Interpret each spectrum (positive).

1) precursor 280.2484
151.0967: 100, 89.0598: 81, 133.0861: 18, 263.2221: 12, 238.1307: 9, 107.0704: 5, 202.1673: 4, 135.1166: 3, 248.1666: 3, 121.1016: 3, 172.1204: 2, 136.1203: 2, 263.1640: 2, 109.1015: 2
[M+NH4]+ of C14H30O4; a weak lead is 2-[2-(2-octoxyethoxy)ethoxy]ethanol, CCCCCCCCOCCOCCOCCO or something close to it. Likely class: Organooxygen compounds. (p = 0.52). tR 577 s.
Structure candidates for C14H30O4 [M+NH4]+, most likely first: 2-[2-(2-octoxyethoxy)ethoxy]ethanol, CCCCCCCCOCCOCCOCCO, p=0.43; not listed, p=0.57
Fragment ions: 107.0704 C4H11O3+; 151.0967 C6H15O4+; 263.2221 C14H31O4+ (loss of NH3)

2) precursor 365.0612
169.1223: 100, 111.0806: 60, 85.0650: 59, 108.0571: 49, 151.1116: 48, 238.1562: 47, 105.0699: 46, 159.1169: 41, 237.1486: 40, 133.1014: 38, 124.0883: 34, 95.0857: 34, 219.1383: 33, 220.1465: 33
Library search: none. Ranked ion formulas (unconfirmed): C15H18BrN4O2+ (80% of fragment height). Fragments with one fitting formula: 159.1169 C12H15+, 151.1116 C10H15O+, 133.1014 C10H13+, 111.0806 C7H11O+, 105.0699 C8H9+, 95.0857 C7H11+, 85.0650 C5H9O+. tR 590 s.

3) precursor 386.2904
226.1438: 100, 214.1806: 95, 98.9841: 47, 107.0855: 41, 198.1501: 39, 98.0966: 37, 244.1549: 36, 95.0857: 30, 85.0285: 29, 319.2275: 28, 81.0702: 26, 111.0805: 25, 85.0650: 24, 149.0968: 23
Ion formula probably C21H40NO5+. (p = 0.84). tR 592 s.
Fragment ions: 81.0702 C6H9+; 85.0285 C4H5O2+; 85.0650 C5H9O+; 95.0857 C7H11+; 107.0855 C8H11+; 111.0805 C7H11O+; 149.0968 C10H13O+; 214.1806 C12H24NO2+; 226.1438 C12H20NO3+; 244.1549 C12H22NO4+; 319.2275 C20H31O3+ (loss of CH9NO2)

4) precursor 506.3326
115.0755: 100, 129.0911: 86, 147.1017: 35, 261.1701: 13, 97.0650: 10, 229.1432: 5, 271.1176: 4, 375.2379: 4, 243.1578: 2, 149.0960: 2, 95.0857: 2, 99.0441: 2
Ion formula probably C25H48NO9+. (p = 0.68). tR 601 s.
Fragment ions: 97.0650 C6H9O+; 115.0755 C6H11O2+; 129.0911 C7H13O2+; 147.1017 C7H15O3+; 229.1432 C12H21O4+; 261.1701 C13H25O5+

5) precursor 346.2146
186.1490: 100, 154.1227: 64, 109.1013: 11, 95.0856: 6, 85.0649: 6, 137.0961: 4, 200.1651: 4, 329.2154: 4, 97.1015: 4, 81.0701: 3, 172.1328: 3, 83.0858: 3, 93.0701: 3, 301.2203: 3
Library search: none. Ranked ion formulas (unconfirmed): C17H33NO4P+ (93% of fragment height). Fragments with one fitting formula: 154.1227 C9H16NO+, 109.1013 C8H13+, 95.0856 C7H11+, 85.0649 C5H9O+. tR 612 s.

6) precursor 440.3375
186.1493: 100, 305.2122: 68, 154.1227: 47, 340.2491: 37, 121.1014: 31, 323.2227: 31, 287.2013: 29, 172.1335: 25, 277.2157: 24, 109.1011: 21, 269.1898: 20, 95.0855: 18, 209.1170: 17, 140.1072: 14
Ion formula probably C25H46NO5+. (p = 0.52). tR 635 s.
Fragment ions: 95.0855 C7H11+; 109.1011 C8H13+; 121.1014 C9H13+; 154.1227 C9H16NO+; 172.1335 C9H18NO2+; 186.1493 C10H20NO2+; 209.1170 C12H17O3+; 277.2157 C18H29O2+; 323.2227 C19H31O4+; 340.2491 C19H34NO4+

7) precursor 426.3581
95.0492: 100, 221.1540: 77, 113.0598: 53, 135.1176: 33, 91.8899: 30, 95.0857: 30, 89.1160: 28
Ion formula probably C25H48NO4+. (p = 0.82). tR 664 s.
Fragment ions: 95.0492 C6H7O+; 95.0857 C7H11+; 113.0598 C6H9O2+; 135.1176 C10H15+; 221.1540 C14H21O2+

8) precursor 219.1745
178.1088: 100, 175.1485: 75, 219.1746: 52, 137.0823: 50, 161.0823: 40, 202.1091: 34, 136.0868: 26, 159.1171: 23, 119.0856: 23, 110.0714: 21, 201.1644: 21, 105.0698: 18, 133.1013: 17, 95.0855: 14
Ion formula C15H23O+; adduct and structure open. tR 671 s.

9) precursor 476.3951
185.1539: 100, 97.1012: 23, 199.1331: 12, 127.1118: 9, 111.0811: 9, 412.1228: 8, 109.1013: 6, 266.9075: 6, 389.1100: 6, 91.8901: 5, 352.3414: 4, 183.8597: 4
Ion formula probably C26H54NO6+. (p = 0.55). tR 675 s.
Fragment ions: 97.1012 C7H13+; 109.1013 C8H13+; 111.0811 C7H11O+; 127.1118 C8H15O+; 185.1539 C11H21O2+; 199.1331 C11H19O3+

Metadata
Source given for the study: environmental samples
MS platform: Q Exactive
Run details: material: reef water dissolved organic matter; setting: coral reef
Dataset: Moorea2021 Diel PearlJam Recharge
Accession: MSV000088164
